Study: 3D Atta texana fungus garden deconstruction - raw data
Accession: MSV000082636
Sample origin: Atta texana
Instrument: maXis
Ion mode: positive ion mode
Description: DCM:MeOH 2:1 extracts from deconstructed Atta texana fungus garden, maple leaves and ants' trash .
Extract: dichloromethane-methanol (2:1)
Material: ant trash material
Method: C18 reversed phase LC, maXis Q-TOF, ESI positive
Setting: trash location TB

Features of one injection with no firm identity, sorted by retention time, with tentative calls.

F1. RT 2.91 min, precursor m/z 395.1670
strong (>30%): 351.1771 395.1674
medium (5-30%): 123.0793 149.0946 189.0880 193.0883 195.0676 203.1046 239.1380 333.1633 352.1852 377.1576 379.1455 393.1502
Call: Ion formula probably C20H27O8+. This scan alone may not settle the call.

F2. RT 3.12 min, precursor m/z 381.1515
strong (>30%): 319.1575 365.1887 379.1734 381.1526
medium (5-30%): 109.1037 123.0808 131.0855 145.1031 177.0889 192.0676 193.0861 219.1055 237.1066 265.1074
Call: Fragments with one fitting formula: 131.0855 C10H11+, 123.0808 C8H11O+.

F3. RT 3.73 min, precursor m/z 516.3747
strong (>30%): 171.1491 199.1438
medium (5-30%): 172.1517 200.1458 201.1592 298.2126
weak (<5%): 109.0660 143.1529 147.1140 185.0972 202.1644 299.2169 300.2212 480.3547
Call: Ion formula probably C25H50N5O6+. This ion alone may not settle the call. Estimated probability 0.73.

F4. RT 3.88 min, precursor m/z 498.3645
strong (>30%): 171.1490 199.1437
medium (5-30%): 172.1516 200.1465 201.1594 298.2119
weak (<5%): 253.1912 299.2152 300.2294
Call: Ion C25H48N5O5+, likely [M+H]+ of C25H47N5O5; structure open. Likely class: Carboxylic acids and derivatives. Estimated probability 0.80.
Possible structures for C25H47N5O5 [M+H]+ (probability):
- CC(C)C(C=O)NC(=O)C(NC(=O)C(NC(=O)C(NC(=O)C(N)C(C)C)C(C)C)C(C)C)C(C)C (in silico): 0.12
- other: 0.88

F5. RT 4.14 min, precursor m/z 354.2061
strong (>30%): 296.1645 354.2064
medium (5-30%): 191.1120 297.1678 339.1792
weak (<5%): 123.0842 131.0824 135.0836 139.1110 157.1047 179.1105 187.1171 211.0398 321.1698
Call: Ion formula probably C22H28NO3+. Estimated probability 0.86.

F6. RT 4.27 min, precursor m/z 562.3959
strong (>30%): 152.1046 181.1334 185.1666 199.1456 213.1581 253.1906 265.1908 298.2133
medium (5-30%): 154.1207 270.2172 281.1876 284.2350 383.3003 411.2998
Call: Assigned ions: 411.2998 C26H39N2O2+, 298.2133 C15H28N3O3+, 270.2172 C14H28N3O2+, 265.1908 C15H25N2O2+, 253.1906 C14H25N2O2+, 181.1334 C10H17N2O+. Ion C30H52N5O5+, likely [M+H]+ of C30H51N5O5; structure open. Likely class: Carboxylic acids and derivatives. Estimated probability 0.90.

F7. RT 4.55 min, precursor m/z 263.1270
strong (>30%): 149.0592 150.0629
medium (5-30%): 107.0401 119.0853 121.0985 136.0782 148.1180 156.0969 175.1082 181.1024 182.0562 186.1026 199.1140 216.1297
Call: Fragment formulas: 149.0592 C9H9O2+, 119.0853 C9H11+. Ion formula probably C15H19O4+. Estimated probability 0.86.

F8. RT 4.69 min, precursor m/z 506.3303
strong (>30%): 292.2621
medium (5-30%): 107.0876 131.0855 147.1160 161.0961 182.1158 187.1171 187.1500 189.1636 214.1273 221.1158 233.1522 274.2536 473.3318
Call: Ion formula probably C25H48NO9+. This scan alone may not settle the call.
